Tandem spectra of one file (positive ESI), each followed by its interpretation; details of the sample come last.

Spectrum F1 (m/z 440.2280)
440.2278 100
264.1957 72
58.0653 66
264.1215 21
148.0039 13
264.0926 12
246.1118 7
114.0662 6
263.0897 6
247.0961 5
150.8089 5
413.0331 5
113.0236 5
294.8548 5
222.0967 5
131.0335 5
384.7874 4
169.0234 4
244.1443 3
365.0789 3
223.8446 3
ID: Neutral losses: C6H8O6 to 264.1957. Main product ions: 264.1957 C16H26NO2+, 247.0961 C14H15O4+, 222.0967 C8H16NO6+, 131.0335 C5H7O4+, 113.0236 C5H5O3+, 58.0653 C3H8N+. Likely formula C22H33NO8 ([M+H]+, ion C22H34NO8+). Collision energy 25.
Ranked candidates for C22H33NO8 [M+H]+: CN(C)CC(c1ccc(OC2OC(C(=O)O)C(O)C(O)C2O)cc1)C1(O)CCCCC1: 0.50; something else: 0.50

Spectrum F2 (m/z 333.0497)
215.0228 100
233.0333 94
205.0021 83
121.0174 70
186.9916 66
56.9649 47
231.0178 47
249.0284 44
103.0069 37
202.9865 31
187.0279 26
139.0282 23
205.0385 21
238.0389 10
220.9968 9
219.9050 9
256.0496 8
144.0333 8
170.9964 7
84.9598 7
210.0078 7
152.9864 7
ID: Probably not a sample metabolite as such: calcium adduct ion, CaC11H17O9+. Collision energy 50.

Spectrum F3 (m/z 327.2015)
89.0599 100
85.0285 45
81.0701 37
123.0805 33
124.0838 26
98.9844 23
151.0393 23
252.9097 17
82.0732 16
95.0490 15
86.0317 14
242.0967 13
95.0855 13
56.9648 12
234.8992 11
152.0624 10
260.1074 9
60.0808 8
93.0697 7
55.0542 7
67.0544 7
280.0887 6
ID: Fragment formulas: 89.0599 C4H9O2+, 85.0285 C4H5O2+. Tentatively heptaethylene glycol, OCCOCCOCCOCCOCCOCCOCCO (C14H30O8, [M+H]+). Collision energy 50.
Ranked candidates for C14H30O8 [M+H]+: heptaethylene glycol, OCCOCCOCCOCCOCCOCCOCCO: 0.62; 2-(1,2,12-trihydroperoxydodecan-2-yloxy)ethanol, OCCOC(CCCCCCCCCCOO)(COO)OO: 0.05; 2-(1,1,12-trihydroperoxydodecoxy)ethanol, OCCOC(CCCCCCCCCCCOO)(OO)OO: 0.04; something else: 0.29

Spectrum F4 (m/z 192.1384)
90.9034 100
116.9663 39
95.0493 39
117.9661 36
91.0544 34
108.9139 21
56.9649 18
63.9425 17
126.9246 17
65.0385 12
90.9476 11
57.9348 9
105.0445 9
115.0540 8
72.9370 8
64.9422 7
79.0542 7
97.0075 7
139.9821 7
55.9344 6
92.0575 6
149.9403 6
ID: Best ion formula, uncertain: C12H18NO+. Much of the strong signal is not assigned to this ion. Collision energy 80.

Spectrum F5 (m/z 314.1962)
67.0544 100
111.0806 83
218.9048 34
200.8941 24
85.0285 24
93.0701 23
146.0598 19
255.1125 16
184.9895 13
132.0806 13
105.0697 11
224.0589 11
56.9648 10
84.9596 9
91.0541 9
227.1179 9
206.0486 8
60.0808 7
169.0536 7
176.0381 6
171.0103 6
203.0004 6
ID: Likely formula C16H27NO5 ([M+H]+, ion C16H28NO5+). Collision energy 50.

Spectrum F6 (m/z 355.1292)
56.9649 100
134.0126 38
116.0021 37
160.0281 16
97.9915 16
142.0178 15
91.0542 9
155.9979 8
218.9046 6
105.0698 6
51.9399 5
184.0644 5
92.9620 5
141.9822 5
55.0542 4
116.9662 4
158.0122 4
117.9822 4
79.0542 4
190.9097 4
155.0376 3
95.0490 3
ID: By mass alone: 105.0698 C8H9+, 91.0542 C7H7+. Collision energy 80.

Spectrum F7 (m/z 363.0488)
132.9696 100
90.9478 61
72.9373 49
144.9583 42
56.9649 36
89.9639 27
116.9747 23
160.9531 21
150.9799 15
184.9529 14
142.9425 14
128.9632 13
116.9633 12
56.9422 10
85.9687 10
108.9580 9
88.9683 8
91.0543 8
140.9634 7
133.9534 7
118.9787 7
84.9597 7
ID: Probably not a sample metabolite as such: iron adduct ion, FeC11H19N2O8+. Collision energy 80.

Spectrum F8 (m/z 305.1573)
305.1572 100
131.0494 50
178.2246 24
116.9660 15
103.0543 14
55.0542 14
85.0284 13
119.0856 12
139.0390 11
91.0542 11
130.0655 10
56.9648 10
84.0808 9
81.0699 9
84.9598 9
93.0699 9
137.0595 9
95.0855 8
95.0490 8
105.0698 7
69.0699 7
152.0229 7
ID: By mass alone: 119.0856 C9H11+, 103.0543 C8H7+, 91.0542 C7H7+, 85.0284 C4H5O2+, 55.0542 C4H7+. Possible markers: 91.0542 (benzyl or tropylium). Collision energy 50.

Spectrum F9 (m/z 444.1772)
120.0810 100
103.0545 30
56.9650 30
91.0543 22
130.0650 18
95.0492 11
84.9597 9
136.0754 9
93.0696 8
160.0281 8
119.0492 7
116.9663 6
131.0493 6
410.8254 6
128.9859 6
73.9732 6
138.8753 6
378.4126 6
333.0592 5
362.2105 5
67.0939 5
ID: Likely formula C22H25N3O7 ([M+H]+, ion C22H26N3O7+). Collision energy 80.
Ranked candidates for C22H25N3O7 [M+H]+: Phe-Tyr-Asp, NC(Cc1ccccc1)C(=O)NC(Cc1ccc(O)cc1)C(=O)NC(CC(=O)O)C(=O)O: 0.08; Phe-Asp-Tyr, NC(Cc1ccccc1)C(=O)NC(CC(=O)O)C(=O)NC(Cc1ccc(O)cc1)C(=O)O: 0.06; Asp-Phe-Tyr, NC(CC(=O)O)C(=O)NC(Cc1ccccc1)C(=O)NC(Cc1ccc(O)cc1)C(=O)O: 0.06; NC(Cc1ccccc1)C(=O)NC(C(=O)CO)C(=O)NC(Cc1ccc(O)cc1)C(=O)O (in silico): 0.04; something else: 0.76

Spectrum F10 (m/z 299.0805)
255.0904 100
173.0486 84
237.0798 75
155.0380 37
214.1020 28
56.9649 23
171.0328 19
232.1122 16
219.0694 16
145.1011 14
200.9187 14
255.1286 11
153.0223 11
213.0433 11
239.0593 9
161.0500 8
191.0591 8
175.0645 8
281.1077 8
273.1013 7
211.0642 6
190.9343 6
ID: Neutral losses: CO2 to 255.0904, C6H10O4 to 153.0223. By mass alone: 145.1011 C11H13+. Collision energy 50.

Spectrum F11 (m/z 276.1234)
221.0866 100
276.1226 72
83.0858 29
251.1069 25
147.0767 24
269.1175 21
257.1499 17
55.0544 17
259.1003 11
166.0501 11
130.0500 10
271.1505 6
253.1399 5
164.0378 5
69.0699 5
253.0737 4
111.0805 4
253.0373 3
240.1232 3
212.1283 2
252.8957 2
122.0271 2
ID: The ion is C15H18NO4+. This scan alone may not settle the call. Much of the strong signal is not assigned to this ion. Collision energy 15.

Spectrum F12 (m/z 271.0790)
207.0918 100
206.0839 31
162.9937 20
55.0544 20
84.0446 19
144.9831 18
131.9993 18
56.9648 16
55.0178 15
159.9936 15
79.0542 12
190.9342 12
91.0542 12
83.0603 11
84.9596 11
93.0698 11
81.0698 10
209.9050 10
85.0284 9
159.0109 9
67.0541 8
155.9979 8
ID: The ion is C10H16NaO7+. This scan alone may not settle the call. Much of the strong signal is not assigned to this ion. Collision energy 50.

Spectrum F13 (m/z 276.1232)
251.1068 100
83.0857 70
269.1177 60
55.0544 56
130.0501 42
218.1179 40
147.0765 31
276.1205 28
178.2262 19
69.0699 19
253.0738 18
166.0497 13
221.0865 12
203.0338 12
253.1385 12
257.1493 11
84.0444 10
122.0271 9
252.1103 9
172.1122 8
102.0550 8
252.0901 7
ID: The ion is C15H18NO4+. This scan alone may not settle the call. Collision energy 25.

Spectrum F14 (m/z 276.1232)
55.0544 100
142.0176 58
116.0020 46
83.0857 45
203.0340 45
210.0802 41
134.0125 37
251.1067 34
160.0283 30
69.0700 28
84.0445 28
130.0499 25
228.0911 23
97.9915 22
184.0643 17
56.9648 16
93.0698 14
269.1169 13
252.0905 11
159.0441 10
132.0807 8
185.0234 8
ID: The ion is C15H18NO4+. This scan alone may not settle the call. Much of the strong signal is not assigned to this ion. Collision energy 40.

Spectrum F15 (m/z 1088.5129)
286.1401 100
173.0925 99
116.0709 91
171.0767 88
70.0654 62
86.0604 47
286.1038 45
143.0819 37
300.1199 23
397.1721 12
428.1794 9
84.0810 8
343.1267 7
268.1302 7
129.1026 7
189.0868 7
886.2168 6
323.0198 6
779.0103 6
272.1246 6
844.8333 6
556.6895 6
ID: By mass alone: 173.0925 C7H13N2O3+, 171.0767 C7H11N2O3+, 116.0709 C5H10NO2+, 86.0604 C4H8NO+, 70.0654 C4H8N+. Possible markers: 70.0654 (proline immonium). Collision energy 40.

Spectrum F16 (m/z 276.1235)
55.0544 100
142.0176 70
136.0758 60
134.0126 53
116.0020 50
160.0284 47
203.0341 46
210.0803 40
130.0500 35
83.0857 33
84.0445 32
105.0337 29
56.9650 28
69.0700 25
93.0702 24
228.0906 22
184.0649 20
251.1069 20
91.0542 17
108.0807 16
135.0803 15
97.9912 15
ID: Likely formula C15H17NO4 ([M+H]+, ion C15H18NO4+). This scan alone may not settle the call. Collision energy 50.
Ranked candidates for C15H17NO4 [M+H]+: 3-benzoyloxy-8-azabicyclo[3.2.1]octane-2-carboxylic acid, O=C(OC1CC2CCC(N2)C1C(=O)O)c1ccccc1: 0.41; O=C(OCC1=CC[N+]2([O-])CCC(O)C12)c1ccccc1: 0.08; something else: 0.51

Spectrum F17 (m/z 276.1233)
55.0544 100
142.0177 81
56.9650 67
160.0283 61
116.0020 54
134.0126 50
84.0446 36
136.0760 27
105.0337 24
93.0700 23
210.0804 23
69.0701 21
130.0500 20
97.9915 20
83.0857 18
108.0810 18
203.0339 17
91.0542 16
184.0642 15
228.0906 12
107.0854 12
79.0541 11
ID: The ion is C15H18NO4+. This scan alone may not settle the call. Much of the strong signal is not assigned to this ion. Collision energy 60.

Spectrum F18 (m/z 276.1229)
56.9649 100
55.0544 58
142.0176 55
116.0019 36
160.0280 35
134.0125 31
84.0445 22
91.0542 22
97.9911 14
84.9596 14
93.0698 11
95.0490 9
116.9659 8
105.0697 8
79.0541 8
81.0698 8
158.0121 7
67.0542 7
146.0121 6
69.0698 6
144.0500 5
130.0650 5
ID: Probably not a sample metabolite as such: calcium adduct ion, CaC9H22N3O4+. Collision energy 80.

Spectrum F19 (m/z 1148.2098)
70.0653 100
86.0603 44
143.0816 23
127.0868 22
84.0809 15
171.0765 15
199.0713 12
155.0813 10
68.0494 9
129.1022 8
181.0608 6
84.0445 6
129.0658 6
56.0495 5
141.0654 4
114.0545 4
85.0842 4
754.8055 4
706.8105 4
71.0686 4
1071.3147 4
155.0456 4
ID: By mass alone: 143.0816 C6H11N2O2+, 127.0868 C6H11N2O+, 86.0603 C4H8NO+, 84.0809 C5H10N+, 70.0653 C4H8N+. Possible markers: 84.0809 (lysine or pipecolate immonium), 70.0653 (proline immonium). Collision energy 80.

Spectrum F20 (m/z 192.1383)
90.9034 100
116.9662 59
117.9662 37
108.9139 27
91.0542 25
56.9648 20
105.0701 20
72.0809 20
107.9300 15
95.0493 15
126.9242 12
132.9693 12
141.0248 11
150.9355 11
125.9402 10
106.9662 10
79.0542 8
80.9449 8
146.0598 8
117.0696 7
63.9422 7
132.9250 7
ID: Best ion formula, uncertain: C12H18NO+. This scan alone may not settle the call. Much of the strong signal is not assigned to this ion. Collision energy 50.

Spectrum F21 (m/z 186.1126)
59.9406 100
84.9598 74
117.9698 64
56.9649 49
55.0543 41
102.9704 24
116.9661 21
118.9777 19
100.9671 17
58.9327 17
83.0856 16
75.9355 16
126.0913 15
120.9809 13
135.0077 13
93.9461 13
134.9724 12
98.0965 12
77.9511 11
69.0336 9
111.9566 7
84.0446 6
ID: Neutral losses: C2H4O2 to 126.0913. Likely formula C9H15NO3 ([M+H]+, ion C9H16NO3+). Much of the strong signal is not assigned to this ion. Collision energy 50.

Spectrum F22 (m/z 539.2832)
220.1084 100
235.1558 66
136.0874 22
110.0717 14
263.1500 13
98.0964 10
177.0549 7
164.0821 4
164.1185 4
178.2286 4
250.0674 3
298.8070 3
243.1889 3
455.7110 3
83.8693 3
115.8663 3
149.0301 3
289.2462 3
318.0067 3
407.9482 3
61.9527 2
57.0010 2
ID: By mass alone: 136.0874 C7H10N3+, 110.0717 C5H8N3+, 98.0964 C6H12N+. Ranked ion formulas (unconfirmed): C24H39N6O8+ 0.13. Collision energy 40.

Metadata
Species named by the depositors: Homo sapiens
Title: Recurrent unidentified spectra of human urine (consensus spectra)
